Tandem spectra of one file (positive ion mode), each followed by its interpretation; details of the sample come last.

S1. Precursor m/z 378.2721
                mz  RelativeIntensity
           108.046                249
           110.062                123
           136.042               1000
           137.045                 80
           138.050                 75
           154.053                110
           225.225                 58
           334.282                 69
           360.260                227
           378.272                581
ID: Mass differences fit H2O to 360.260. Eluted at 710 s.

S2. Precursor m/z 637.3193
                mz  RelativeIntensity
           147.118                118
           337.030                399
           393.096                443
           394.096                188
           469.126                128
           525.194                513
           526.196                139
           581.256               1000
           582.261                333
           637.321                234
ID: Mass differences fit C4H8 to 581.256. Low-mass fragments fit 147.118 C11H15+. Eluted at 739 s.

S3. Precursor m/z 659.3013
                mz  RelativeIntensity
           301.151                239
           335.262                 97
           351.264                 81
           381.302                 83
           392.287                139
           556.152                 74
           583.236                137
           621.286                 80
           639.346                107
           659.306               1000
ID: No annotation. Eluted at 739 s.

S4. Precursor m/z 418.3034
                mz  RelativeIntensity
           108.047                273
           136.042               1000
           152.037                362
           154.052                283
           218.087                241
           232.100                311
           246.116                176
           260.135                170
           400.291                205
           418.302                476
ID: Mass differences fit H2O to 400.291. Eluted at 748 s.

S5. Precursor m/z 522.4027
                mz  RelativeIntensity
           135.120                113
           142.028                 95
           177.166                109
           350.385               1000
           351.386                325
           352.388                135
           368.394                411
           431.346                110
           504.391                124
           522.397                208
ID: Mass differences fit H2O to 504.391. Eluted at 752 s.

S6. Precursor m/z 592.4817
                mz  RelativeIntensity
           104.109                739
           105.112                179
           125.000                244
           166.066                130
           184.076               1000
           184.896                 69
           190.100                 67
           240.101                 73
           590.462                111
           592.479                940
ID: Unknown. Eluted at 779 s.

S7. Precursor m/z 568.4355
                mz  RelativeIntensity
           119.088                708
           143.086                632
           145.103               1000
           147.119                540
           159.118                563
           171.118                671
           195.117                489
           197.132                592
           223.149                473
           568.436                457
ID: Low-mass fragments fit 143.086 C11H11+. Eluted at 809 s.

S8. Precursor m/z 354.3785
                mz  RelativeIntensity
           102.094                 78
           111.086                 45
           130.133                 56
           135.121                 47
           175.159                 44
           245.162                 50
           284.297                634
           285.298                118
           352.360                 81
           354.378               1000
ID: Low-mass fragments fit 130.133 C6H16N3+. Eluted at 832 s.

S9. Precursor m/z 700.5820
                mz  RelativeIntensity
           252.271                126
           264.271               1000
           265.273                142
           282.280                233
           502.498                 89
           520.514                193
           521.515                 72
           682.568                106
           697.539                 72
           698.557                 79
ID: Mass differences fit H2O to 682.568, C6H12O6 to 520.514. Eluted at 854 s.

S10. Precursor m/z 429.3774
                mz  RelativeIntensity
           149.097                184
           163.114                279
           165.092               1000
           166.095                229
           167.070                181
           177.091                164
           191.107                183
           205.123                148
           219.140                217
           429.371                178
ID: Low-mass fragments fit 149.097 C10H13O+. Eluted at 867 s.

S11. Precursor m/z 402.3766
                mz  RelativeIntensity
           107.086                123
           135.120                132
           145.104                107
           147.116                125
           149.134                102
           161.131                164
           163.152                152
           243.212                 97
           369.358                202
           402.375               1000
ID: Low-mass fragments fit 107.086 C8H11+. Eluted at 883 s.

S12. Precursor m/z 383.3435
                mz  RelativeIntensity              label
           100.967                 54
           174.111                 74
           186.115                159
           187.122                875        C12H15N2+
           187.190                 61
           188.128                132
           213.140                 58
           368.324                 96
           369.307                 68
           383.343               1000 C26H43N2+ precursor
ID: Best ion formula, uncertain: C26H43N2+. A better scan would help confirm this. Eluted at 908 s.

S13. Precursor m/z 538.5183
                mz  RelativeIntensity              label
           236.232                 55
           237.239                 82
           252.268                149         C17H34N+
           256.260                 87
           264.268               1000         C18H34N+
           264.313                 63
           265.271                250
           282.282                236
           283.282                 67
           520.504                 57 C34H66NO2+ (loss of H2O)
ID: A weak lead: Cer 34:1;O2, C34H67NO3, [M+H]+. A better scan would help confirm this. Eluted at 931 s.

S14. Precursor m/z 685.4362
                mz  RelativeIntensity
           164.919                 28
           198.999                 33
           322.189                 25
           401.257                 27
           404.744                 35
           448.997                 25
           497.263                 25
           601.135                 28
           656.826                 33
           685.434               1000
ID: The ion is C42H63NaO4P+. Another ion of the same compound would help confirm this. Eluted at 936 s.

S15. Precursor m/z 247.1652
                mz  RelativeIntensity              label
           107.061                110          C6H7N2+
           124.087               1000         C6H10N3+
           125.088                108
           148.086                377 C8H10N3+ (loss of C4H9N3)
           165.112                146 C8H13N4+ (loss of C4H6N2)
           189.115                 43
ID: Best ion formula, uncertain: C12H19N6+. A better scan would help confirm this. Eluted at 971 s.

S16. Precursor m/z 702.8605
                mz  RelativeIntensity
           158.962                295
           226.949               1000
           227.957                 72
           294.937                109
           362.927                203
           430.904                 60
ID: Likely salt cluster ion: C7H14O21P2Na9+. Eluted at 973 s.

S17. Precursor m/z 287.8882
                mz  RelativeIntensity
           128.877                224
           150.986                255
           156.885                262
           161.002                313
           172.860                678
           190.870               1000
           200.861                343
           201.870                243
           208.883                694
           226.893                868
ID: Likely inorganic or metal-containing ion. A better scan would help confirm this. Eluted at 1004 s.

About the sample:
Organism: Homo sapiens
Instrument: maXis
Study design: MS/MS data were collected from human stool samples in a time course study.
Material: stool
Method: maXis instrument, MS/MS
Title: Human Stool Study from Human Stool
